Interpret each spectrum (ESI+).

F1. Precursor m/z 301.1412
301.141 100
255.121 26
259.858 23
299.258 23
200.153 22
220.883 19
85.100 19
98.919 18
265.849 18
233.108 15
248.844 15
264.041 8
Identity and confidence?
Best ion formula, uncertain: C16H22NaO4+. This ion alone may not settle the call. It comes off at 390 s.

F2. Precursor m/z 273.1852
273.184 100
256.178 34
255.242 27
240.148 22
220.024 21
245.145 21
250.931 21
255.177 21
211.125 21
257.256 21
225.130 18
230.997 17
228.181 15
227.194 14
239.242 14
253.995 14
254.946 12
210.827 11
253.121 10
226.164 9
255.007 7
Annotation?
Best ion formula, uncertain: C18H25O2+. A better scan would help confirm this. Much of the strong signal is not assigned to this ion. It comes off at 387 s.

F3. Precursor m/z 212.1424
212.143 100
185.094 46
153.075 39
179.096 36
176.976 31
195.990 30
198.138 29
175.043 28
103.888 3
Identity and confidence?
Best ion formula, uncertain: C15H18N+. A better scan would help confirm this. Much of the strong signal is not assigned to this ion. It comes off at 400 s.

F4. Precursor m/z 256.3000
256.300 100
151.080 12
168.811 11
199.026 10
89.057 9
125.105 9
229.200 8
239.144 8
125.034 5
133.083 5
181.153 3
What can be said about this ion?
Best ion formula, uncertain: C17H38N+. It comes off at 356 s.

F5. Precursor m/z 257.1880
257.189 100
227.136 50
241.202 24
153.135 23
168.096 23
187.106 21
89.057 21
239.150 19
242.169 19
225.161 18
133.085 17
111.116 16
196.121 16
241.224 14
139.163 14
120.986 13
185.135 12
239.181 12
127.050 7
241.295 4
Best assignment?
Best ion formula, uncertain: C18H25O+. A better scan would help confirm this. Much of the strong signal is not assigned to this ion. It comes off at 366 s.

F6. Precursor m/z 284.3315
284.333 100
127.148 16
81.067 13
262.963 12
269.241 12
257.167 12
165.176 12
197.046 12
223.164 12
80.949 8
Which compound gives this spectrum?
Composition C19H42N+; not identified further. It comes off at 415 s.

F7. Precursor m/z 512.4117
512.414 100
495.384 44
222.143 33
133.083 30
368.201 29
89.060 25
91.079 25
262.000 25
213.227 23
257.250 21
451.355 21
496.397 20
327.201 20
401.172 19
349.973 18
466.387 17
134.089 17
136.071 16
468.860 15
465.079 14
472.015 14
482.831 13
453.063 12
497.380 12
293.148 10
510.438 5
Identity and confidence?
Composition C26H58NO8+; not identified further. A better scan would help confirm this. Much of the strong signal is not assigned to this ion. It comes off at 413 s.

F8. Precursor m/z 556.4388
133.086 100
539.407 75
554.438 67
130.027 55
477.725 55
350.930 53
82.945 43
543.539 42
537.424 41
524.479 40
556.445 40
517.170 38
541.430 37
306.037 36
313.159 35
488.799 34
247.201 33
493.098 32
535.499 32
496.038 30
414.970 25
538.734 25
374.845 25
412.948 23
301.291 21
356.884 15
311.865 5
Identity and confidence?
Best ion formula, uncertain: C28H62NO9+. A better scan would help confirm this. Much of the strong signal is not assigned to this ion. It comes off at 414 s.

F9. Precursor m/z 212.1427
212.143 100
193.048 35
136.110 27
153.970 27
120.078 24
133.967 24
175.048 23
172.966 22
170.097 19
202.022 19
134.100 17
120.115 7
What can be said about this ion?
Best ion formula, uncertain: C15H18N+. A better scan would help confirm this. Much of the strong signal is not assigned to this ion. It comes off at 397 s.

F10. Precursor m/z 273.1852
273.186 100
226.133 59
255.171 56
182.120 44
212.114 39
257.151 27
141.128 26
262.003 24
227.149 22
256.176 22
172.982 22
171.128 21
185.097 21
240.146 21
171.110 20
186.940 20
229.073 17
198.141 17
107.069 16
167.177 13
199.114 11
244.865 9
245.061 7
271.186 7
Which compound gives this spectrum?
Composition C18H25O2+; not identified further. A better scan would help confirm this. It comes off at 393 s.

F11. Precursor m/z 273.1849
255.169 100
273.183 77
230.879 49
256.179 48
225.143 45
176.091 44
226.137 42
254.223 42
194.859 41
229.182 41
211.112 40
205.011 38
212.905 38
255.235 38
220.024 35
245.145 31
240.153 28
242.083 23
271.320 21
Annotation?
Best ion formula, uncertain: C18H25O2+. A better scan would help confirm this. Much of the strong signal is not assigned to this ion. It comes off at 394 s.

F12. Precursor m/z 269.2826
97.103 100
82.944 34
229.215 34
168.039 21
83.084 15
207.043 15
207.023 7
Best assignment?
Composition C18H37O+; not identified further. A better scan would help confirm this. Much of the strong signal is not assigned to this ion. It comes off at 422 s.

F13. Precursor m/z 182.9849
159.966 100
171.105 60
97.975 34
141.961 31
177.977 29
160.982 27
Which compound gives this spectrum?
Reads as inorganic or metal-containing ion. A better scan would help confirm this. It comes off at 375 s.

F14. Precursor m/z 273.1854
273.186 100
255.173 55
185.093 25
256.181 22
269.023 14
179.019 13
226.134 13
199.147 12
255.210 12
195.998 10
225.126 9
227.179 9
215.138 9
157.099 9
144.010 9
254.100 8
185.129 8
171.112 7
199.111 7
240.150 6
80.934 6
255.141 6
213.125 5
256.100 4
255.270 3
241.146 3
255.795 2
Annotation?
Tentatively Galaxolidone, CC1COC(=O)c2cc3c(cc21)C(C)(C)C(C)C3(C)C (C18H24O2, [M+H]+). It comes off at 381 s.

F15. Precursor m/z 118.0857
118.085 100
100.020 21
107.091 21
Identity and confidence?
Best ion formula, uncertain: C5H12NO2+. A better scan would help confirm this. It comes off at 341 s.

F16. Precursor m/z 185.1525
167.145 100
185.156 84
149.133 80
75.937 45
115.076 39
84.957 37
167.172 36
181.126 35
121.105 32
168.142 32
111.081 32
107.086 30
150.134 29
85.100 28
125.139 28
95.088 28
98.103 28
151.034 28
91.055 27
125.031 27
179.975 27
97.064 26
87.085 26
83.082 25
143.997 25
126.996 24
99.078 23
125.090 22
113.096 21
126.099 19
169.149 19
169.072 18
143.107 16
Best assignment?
Unassigned. It comes off at 343 s.

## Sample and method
Species named by the depositors: Homo sapiens
MS platform: maXis
This injection: material: personal beauty product; method: UPLC-Q-TOF maXis positive mode
Project: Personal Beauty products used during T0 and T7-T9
